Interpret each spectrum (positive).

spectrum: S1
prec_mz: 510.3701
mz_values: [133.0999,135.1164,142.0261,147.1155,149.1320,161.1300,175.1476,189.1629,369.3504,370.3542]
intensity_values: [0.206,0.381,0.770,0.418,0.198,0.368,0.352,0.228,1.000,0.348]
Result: Tentatively CC(C)CCCC(C)C1CCC2C3CC=C4CC(OP(=O)(O)OCCN)CCC4(C)C3CCC12C (C29H52NO4P, [M+H]+). Likely class: Steroids and steroid derivatives. Confidence 0.54. It comes off at 8.5 min.
Structure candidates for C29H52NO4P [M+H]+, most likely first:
- CC(C)CCCC(C)C1CCC2C3CC=C4CC(OP(=O)(O)OCCN)CCC4(C)C3CCC12C 0.54
- CC(C)CCCC(C)C1CCC2C3CC=C4CC(NCCOP(=O)(O)O)CCC4(C)C3CCC12C (in silico) 0.04
- something else 0.42
Annotated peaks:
- 133.0999: C10H13+
- 135.1164: C10H15+
- 142.0261: C2H9NO4P+
- 149.1320: C11H17+
- 175.1476: C13H19+
- 189.1629: C14H21+
- 369.3504: C27H45+

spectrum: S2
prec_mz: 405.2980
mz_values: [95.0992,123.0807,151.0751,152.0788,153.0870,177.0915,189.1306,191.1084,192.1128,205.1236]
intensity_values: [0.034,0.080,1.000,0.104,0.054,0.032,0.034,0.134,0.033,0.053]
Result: [M+H]+ of C25H40O4; a weak lead is 11'-Carboxy-gamma-chromanol, Cc1c(O)cc2c(c1C)OC(C)(CCCC(C)CCCC(C)CCC(=O)O)CC2 or something close to it. A better scan would help confirm this. Confidence 0.57. It comes off at 8.6 min.
Structure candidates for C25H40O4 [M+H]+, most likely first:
- 11'-Carboxy-gamma-chromanol, Cc1c(O)cc2c(c1C)OC(C)(CCCC(C)CCCC(C)CCC(=O)O)CC2 0.57
- something else 0.43
Annotated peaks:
- 123.0807: C8H11O+
- 151.0751: C9H11O2+

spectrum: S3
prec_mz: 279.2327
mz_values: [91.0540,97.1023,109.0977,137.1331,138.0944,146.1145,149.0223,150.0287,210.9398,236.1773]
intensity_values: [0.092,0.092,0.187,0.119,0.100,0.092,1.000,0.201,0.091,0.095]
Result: Composition C18H31O2+; not identified further. A better scan would help confirm this. Some main peaks are unassigned, so the spectrum may be mixed. It comes off at 8.7 min.

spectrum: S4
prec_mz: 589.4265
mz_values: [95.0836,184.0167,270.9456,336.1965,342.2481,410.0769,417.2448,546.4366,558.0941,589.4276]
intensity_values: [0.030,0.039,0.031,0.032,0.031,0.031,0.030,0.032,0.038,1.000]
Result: Best ion formula, uncertain: C30H62NaO9+. This ion alone may not settle the call. It comes off at 8.9 min.

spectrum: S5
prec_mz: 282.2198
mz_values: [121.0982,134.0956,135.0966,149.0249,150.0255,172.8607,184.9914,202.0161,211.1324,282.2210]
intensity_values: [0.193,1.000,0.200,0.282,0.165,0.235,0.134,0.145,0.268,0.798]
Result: Best ion formula, uncertain: C20H28N+. A better scan would help confirm this. Some main peaks are unassigned, so the spectrum may be mixed. It comes off at 10.1 min.

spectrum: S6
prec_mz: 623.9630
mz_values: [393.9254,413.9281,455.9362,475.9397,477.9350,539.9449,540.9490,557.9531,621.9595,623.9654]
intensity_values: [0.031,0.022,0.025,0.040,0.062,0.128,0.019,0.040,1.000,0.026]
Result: Reads as inorganic or metal-containing ion. Confidence 0.80. It comes off at 10.2 min.

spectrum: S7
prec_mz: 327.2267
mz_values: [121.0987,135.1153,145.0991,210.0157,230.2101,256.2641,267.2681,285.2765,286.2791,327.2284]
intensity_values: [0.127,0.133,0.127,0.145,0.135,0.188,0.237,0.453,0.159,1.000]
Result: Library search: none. Formula: undetermined. It comes off at 11.6 min.

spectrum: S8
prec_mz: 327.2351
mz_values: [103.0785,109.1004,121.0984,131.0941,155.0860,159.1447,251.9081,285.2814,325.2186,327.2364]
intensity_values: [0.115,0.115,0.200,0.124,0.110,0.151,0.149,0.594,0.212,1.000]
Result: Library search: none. Formula: undetermined. Low-mass fragments fit 109.1004 C8H13+. It comes off at 11.8 min.

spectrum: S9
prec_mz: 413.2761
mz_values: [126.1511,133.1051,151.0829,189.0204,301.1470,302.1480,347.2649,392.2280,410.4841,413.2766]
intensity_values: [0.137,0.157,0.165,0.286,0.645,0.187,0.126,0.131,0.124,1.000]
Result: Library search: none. Formula: undetermined. It comes off at 12.1 min.

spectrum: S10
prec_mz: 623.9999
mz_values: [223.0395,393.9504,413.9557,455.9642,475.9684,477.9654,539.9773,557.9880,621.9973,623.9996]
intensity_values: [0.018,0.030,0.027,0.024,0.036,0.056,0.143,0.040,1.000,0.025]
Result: Reads as inorganic or metal-containing ion. Confidence 0.80. It comes off at 12.3 min.

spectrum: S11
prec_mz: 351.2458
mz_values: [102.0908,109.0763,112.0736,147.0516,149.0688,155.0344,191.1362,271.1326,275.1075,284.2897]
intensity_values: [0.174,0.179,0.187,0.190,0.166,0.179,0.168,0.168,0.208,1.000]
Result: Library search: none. Formula: undetermined. Low-mass fragments fit 109.0763 C6H9N2+. It comes off at 12.7 min.

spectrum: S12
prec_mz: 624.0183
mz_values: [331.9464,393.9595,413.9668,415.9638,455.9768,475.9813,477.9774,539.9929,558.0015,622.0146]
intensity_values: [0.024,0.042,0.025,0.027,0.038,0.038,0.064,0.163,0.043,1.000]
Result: Reads as inorganic or metal-containing ion. Confidence 0.80. It comes off at 12.8 min.

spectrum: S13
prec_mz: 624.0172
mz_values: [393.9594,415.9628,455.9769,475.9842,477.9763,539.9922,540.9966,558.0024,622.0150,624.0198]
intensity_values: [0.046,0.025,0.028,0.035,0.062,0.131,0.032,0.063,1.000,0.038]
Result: Reads as inorganic or metal-containing ion. Confidence 0.80. It comes off at 13.4 min.

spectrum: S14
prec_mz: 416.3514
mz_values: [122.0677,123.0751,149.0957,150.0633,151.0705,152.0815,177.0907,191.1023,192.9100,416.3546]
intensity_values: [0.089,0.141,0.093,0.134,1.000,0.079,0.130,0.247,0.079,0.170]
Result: Best ion formula, uncertain: C27H46NO2+. Some main peaks are unassigned, so the spectrum may be mixed. It comes off at 13.6 min.

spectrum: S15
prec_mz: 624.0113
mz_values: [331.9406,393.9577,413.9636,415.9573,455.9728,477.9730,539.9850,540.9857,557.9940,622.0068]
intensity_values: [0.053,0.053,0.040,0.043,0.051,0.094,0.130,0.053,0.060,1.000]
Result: Reads as inorganic or metal-containing ion. Confidence 0.80. It comes off at 14.2 min.

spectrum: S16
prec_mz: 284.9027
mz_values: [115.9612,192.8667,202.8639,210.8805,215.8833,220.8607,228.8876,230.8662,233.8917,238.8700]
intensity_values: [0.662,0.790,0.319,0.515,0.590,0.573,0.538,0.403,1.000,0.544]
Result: Reads as inorganic or metal-containing ion. Confidence 0.80. It comes off at 14.8 min.

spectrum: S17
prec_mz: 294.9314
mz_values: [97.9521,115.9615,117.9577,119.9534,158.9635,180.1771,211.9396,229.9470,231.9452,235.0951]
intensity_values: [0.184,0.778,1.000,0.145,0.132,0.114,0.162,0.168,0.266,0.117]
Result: Reads as inorganic or metal-containing ion. Confidence 0.65. It comes off at 15.3 min.

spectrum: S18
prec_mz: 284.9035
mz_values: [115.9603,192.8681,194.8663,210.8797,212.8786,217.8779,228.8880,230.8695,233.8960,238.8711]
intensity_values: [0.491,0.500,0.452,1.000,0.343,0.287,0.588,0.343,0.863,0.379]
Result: Reads as inorganic or metal-containing ion. Confidence 0.80. It comes off at 15.4 min.

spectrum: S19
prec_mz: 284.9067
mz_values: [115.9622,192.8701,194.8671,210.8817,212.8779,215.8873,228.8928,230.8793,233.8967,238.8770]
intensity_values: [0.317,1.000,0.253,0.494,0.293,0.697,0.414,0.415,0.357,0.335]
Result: Reads as inorganic or metal-containing ion. A better scan would help confirm this. Confidence 0.77. It comes off at 15.9 min.

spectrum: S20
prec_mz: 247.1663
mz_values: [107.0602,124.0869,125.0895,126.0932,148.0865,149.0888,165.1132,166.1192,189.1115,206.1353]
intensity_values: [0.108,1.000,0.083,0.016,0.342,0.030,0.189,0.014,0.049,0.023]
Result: Best ion formula, uncertain: C12H19N6+. Confidence 0.74. It comes off at 16.2 min.
Annotated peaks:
- 107.0602: C6H7N2+
- 124.0869: C6H10N3+
- 148.0865: C8H10N3+ (C4H9N3 lost)
- 165.1132: C8H13N4+ (C4H6N2 lost)

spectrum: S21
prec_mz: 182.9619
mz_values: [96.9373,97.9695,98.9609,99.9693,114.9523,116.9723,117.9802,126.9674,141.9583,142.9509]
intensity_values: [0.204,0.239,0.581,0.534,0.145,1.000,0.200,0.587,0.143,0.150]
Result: Reads as inorganic or metal-containing ion. Confidence 0.80. It comes off at 16.3 min.

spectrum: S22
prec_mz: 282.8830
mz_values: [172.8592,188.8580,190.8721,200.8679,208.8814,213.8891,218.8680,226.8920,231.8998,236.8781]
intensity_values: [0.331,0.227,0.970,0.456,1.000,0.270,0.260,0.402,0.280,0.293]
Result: Reads as inorganic or metal-containing ion. Confidence 0.80. It comes off at 16.5 min.

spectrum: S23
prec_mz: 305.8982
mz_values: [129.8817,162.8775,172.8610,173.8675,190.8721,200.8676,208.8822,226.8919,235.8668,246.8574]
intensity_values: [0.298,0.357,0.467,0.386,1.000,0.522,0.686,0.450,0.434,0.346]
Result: Reads as inorganic or metal-containing ion. Confidence 0.80. It comes off at 16.5 min.

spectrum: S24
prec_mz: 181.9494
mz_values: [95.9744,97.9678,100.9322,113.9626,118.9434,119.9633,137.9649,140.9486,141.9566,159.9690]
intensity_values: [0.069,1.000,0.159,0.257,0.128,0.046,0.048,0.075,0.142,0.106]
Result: Reads as inorganic or metal-containing ion. Confidence 0.80. It comes off at 16.9 min.

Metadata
Organism: Homo sapiens
Mass spectrometer: maXis
Preparation in this study: C18 reversed-phase LC-MS/MS, positive polarity, maXis instrument.
Material: stool
Method: C18 LC-MS/MS, positive mode, maXis
Clinical group: inflammatory bowel disease
Dataset: IBD Biobank Stool Samples - C18-LC-MS/MS Positive Polarity
